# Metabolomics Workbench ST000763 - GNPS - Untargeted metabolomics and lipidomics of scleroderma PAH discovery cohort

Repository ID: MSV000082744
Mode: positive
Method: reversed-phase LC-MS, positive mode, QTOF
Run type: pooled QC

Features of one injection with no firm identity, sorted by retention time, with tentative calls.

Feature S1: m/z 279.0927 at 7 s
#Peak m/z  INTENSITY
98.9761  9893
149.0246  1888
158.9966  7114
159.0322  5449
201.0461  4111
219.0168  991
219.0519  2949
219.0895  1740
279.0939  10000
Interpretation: The ion is C18H16OP+. Much of the strong signal is not assigned to this ion.

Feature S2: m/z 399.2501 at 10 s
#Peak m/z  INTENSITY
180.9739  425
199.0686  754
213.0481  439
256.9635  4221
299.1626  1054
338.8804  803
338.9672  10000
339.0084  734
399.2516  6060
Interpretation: Ion formula probably C18H40O7P+. Much of the strong signal is not assigned to this ion.

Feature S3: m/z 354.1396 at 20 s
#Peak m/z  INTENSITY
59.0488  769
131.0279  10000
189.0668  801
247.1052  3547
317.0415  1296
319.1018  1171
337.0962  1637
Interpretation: Losses from the precursor: H2O + NH3 to 319.1018. Small ions: 59.0488 C3H7O+. No confident formula. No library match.

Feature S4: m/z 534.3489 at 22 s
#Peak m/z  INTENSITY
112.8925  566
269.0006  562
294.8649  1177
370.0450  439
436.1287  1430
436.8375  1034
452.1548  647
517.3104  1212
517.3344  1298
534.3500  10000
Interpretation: Ion formula probably C23H52NO12+. This spectrum alone may not be enough to confirm it.

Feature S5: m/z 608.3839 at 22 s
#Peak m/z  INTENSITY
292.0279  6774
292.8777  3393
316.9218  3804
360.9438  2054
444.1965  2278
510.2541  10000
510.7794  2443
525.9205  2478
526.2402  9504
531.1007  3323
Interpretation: Ion formula probably C26H58NO14+. This scan alone may not settle the call.

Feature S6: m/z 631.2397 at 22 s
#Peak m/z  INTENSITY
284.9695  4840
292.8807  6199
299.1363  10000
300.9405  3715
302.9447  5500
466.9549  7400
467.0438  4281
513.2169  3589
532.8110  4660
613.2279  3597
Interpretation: The ion is C33H35N4O9+. This scan alone may not settle the call.

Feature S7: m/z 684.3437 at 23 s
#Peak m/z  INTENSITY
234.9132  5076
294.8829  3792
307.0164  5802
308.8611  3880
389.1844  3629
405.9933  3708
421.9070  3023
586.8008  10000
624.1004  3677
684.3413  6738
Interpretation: The ion is C30H54NO16+. This scan alone may not settle the call.

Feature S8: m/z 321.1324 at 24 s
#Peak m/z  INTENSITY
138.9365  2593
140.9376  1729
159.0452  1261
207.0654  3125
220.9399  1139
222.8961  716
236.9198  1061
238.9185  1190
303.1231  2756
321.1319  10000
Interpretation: Ion formula probably C17H21O6+. This scan alone may not settle the call.

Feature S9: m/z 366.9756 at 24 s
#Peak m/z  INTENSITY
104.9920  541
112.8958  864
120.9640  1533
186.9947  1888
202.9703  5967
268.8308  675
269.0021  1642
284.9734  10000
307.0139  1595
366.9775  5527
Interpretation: Likely inorganic or metal-containing ion.

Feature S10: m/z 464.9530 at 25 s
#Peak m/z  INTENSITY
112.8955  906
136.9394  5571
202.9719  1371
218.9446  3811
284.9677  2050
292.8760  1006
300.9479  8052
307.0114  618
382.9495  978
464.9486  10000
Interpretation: Likely inorganic or metal-containing ion.

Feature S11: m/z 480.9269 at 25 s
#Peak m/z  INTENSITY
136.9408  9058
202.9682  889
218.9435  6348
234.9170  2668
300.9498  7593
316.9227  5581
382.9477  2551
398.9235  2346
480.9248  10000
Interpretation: Likely inorganic or metal-containing ion.

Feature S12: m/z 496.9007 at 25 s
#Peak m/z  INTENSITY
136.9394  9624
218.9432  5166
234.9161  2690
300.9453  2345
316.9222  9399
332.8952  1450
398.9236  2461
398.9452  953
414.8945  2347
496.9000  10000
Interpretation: Likely inorganic or metal-containing ion.

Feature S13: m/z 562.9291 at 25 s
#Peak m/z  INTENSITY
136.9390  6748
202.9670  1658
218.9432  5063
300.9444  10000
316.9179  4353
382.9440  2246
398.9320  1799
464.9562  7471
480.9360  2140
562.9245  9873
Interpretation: Likely inorganic or metal-containing ion.

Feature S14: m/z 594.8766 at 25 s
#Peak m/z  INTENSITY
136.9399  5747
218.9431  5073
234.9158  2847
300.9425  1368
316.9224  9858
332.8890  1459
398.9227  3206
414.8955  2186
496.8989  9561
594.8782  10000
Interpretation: Likely inorganic or metal-containing ion.

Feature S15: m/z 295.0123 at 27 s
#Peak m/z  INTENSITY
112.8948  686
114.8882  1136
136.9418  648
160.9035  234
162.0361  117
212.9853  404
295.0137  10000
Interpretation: Likely inorganic or metal-containing ion.

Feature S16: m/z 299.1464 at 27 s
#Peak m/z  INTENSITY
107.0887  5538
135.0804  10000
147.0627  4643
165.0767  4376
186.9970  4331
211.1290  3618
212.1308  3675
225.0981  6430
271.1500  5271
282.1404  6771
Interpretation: No confident formula. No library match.

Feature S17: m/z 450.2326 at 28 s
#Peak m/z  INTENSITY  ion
155.0715  1914
173.0807  531  C8H13O4+
217.1065  412  C10H17O5+
389.1753  474
414.2943  433
433.2066  10000  C20H33O10+ (loss of NH3)
450.2326  5205  C20H36NO10+ (precursor)
Interpretation: Ion formula probably C20H36NO10+. Another ion of the same compound would help confirm this.

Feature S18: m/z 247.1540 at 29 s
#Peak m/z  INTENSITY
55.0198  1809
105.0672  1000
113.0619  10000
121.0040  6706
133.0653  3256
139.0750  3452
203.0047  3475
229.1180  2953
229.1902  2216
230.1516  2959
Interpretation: Ion C12H23O5+, likely [M+H]+ of C12H22O5; structure open.

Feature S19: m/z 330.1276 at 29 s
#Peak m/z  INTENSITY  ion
120.0804  683  C8H10N+
136.0762  402  C8H10NO+ (piece *c1ncc(C)c(OC)c1C)
149.0238  570
149.0692  1293
150.0896  640
182.0626  2629  C9H12NOS+ (piece *SCc1ncc(C)c(OC)c1C)
295.2241  593
297.1477  1364  C17H19N3O2+•
313.2293  403
330.1256  10000  C17H20N3O2S+ (precursor)
Interpretation: Ufiprazole, COc1ccc2nc(SCc3ncc(C)c(OC)c3C)[nH]c2c1; C17H19N3O2S, [M+H]+. No standard was run. Class: Benzimidazoles. This scan alone may not settle the call.
Candidates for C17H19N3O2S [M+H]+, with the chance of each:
  0.91 Ufiprazole, COc1ccc2nc(SCc3ncc(C)c(OC)c3C)[nH]c2c1
  0.09 not listed

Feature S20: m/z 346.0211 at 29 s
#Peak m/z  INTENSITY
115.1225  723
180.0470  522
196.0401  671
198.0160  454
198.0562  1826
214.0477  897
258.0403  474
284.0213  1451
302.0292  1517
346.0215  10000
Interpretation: Likely metal adduct ion.

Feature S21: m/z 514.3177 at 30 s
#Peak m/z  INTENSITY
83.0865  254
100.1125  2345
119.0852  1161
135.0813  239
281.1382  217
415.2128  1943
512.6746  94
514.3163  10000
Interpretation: Small ions: 135.0813 C9H11O+, 119.0852 C9H11+, 100.1125 C6H14N+. Formula candidates: C30H44NO6+ 0.42. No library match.

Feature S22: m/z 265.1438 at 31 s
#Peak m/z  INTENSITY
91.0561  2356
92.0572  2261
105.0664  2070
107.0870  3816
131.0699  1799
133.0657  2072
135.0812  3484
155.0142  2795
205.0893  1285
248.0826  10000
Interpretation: The ion is C15H21O4+. This scan alone may not settle the call. Much of the strong signal is not assigned to this ion.

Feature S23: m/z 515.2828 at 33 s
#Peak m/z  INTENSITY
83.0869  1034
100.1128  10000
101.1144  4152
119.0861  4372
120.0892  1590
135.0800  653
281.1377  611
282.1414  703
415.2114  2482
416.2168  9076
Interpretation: Small ions: 119.0861 C9H11+, 100.1128 C6H14N+. No confident formula. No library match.

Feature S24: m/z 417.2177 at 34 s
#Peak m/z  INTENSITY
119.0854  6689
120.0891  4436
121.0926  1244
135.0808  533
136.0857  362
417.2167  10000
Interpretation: Small ions: 135.0808 C9H11O+, 119.0854 C9H11+. No confident formula. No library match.

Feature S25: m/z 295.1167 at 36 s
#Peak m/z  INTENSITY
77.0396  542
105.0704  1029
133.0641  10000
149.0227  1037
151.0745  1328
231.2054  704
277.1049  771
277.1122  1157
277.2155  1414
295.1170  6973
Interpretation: Losses from the precursor: C6H10O5 to 133.0641. Small ions: 105.0704 C8H9+. Formula candidates: C14H16N4NaO2+ 0.10. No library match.

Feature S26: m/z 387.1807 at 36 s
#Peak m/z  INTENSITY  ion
79.0550  417  C6H7+
105.0698  8081  C8H9+
121.0650  1323  C8H9O+
175.0137  777
231.0853  324
267.1206  517
275.0684  398
281.1008  726  C14H17O6+ (loss of C8H10)
331.1276  2029
387.1824  10000  C22H27O6+ (precursor)
Interpretation: Tentatively Cc1ccc(C2OC3COC(c4ccc(C)cc4)OC3C(C(O)CO)O2)cc1 (C22H26O6, [M+H]+).
Candidates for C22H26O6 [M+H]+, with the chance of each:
  0.51 Cc1ccc(C2OC3COC(c4ccc(C)cc4)OC3C(C(O)CO)O2)cc1
  0.05 Cc1ccc(C2OCC(C(O)C(O)C3COC(c4ccc(C)cc4)O3)O2)cc1
  0.44 not listed

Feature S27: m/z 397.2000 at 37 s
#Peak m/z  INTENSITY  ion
91.0553  505  C7H7+
103.0510  248
115.0559  262
119.0853  5972  C9H11+
133.0655  517  C9H9O+
156.0978  611
277.1103  407
397.2027  10000  C24H29O5+ (precursor)
Interpretation: The ion is C24H29O5+. This scan alone may not settle the call.

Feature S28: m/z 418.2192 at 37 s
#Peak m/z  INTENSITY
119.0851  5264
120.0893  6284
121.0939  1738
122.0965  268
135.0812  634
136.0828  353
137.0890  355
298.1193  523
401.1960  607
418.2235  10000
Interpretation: Small ions: 135.0812 C9H11O+, 119.0851 C9H11+. No confident formula. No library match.

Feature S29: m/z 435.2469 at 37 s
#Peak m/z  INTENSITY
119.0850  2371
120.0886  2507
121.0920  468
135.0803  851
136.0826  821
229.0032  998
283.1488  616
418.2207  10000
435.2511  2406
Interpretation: Losses from the precursor: NH3 to 418.2207. Small ions: 119.0850 C9H11+. No confident formula. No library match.

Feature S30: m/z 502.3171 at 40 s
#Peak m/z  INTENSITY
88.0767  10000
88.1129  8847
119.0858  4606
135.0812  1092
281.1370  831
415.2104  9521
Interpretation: Small ions: 135.0812 C9H11O+, 119.0858 C9H11+, 88.1129 C5H14N+. No confident formula. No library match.
